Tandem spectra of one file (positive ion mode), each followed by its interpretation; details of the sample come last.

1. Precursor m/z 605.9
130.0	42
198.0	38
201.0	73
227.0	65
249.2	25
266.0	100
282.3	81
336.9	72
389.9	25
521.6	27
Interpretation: Likely inorganic or metal-containing ion. It comes off at 743 s.

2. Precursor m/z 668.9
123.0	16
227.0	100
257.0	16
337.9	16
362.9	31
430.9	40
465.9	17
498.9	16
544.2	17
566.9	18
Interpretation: Likely inorganic or metal-containing ion. It comes off at 743 s.

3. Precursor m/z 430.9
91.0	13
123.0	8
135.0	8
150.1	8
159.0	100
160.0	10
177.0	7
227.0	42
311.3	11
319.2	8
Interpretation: Likely inorganic or metal-containing ion. It comes off at 744 s.

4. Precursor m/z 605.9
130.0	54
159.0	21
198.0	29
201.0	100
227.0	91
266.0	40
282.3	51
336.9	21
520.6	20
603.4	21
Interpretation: Likely inorganic or metal-containing ion. It comes off at 745 s.

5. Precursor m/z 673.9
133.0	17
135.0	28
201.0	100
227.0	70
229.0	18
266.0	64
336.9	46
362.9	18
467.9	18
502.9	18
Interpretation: Likely inorganic or metal-containing ion. It comes off at 745 s.

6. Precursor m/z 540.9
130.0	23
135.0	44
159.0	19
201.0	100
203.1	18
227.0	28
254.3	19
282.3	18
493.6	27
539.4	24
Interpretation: Likely inorganic or metal-containing ion. It comes off at 746 s.

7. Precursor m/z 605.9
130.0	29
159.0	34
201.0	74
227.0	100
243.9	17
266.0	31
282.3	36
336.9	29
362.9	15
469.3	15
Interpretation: Likely inorganic or metal-containing ion. It comes off at 748 s.

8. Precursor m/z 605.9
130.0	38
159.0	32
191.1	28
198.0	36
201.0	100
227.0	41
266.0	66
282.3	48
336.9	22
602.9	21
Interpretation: Likely inorganic or metal-containing ion. It comes off at 749 s.

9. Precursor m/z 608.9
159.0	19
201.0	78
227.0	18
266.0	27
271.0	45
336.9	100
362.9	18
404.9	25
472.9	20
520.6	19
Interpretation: Likely inorganic or metal-containing ion. It comes off at 750 s.

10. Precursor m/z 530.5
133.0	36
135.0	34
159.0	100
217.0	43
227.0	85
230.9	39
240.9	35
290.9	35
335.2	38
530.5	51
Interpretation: Likely inorganic or metal-containing ion. It comes off at 751 s.

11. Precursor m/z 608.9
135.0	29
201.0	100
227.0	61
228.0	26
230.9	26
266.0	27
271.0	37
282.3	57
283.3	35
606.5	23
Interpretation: Likely inorganic or metal-containing ion. It comes off at 752 s.

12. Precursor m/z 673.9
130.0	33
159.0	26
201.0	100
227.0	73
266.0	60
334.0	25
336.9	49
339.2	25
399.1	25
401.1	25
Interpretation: Likely inorganic or metal-containing ion. It comes off at 758 s.

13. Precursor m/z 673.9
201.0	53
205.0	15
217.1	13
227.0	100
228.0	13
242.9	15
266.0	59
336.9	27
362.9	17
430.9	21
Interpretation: Likely inorganic or metal-containing ion. It comes off at 764 s.

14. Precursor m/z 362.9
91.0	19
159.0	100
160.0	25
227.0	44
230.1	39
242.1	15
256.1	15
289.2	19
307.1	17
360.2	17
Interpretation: Likely inorganic or metal-containing ion. This scan alone may not settle the call. It comes off at 767 s.

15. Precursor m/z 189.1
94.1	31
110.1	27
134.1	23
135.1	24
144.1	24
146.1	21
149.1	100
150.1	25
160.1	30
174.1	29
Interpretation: Ion formula C12H17N2+; adduct and structure open. This scan alone may not settle the call. It comes off at 771 s.

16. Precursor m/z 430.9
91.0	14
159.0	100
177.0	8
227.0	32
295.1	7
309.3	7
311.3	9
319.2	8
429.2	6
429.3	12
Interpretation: Likely inorganic or metal-containing ion. It comes off at 776 s.

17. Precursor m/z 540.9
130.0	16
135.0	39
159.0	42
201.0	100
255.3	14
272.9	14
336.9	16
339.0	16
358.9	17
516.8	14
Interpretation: Likely inorganic or metal-containing ion. It comes off at 777 s.

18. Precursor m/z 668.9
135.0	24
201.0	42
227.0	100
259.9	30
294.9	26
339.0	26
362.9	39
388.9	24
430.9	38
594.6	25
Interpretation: Likely inorganic or metal-containing ion. It comes off at 778 s.

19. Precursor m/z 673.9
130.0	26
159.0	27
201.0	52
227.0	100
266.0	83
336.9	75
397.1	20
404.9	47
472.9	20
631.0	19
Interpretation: Likely inorganic or metal-containing ion. It comes off at 778 s.

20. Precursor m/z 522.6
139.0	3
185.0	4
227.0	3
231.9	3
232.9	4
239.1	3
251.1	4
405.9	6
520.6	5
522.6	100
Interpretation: Likely inorganic or metal-containing ion. It comes off at 780 s.

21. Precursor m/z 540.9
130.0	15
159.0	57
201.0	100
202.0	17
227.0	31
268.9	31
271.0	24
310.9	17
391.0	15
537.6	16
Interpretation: Likely inorganic or metal-containing ion. It comes off at 780 s.

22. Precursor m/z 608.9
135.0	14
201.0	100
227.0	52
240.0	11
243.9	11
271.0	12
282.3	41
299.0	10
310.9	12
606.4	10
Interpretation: Likely inorganic or metal-containing ion. It comes off at 782 s.

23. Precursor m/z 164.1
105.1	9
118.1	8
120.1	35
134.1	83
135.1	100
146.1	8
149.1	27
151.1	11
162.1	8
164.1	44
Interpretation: Tentative composition C11H18N+. This scan alone may not settle the call. It comes off at 783 s.

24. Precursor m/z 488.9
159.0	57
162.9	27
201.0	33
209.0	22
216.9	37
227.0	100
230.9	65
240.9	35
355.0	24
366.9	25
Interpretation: Likely inorganic or metal-containing ion. It comes off at 785 s.

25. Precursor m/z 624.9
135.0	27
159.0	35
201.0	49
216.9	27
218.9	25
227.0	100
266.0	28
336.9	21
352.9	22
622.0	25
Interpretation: Likely inorganic or metal-containing ion. It comes off at 787 s.

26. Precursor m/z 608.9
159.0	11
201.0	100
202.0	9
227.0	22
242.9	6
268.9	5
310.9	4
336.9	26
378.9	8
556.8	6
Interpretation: Likely inorganic or metal-containing ion. It comes off at 791 s.

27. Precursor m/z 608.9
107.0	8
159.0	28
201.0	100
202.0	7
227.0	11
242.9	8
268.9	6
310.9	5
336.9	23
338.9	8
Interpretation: Likely inorganic or metal-containing ion. It comes off at 792 s.

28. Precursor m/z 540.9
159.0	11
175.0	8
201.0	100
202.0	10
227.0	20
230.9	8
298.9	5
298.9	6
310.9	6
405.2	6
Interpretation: Likely inorganic or metal-containing ion. It comes off at 793 s.

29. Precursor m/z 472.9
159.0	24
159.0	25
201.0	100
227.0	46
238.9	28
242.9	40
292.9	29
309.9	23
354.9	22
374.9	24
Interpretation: Likely inorganic or metal-containing ion. It comes off at 794 s.

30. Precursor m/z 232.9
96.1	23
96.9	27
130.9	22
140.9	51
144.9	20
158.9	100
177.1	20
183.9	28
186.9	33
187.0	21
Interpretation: Likely inorganic or metal-containing ion. It comes off at 797 s.

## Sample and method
Sample origin: Homo sapiens
Acquired on: maXis
This injection: method: Bruker maXis qTOF, positive mode, LC-MS/MS; material: sputum; extract: ethyl acetate then methanol; clinical group: cystic fibrosis
Project: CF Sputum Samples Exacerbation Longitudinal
Tags: cystic fibrosis, sputum
Accession: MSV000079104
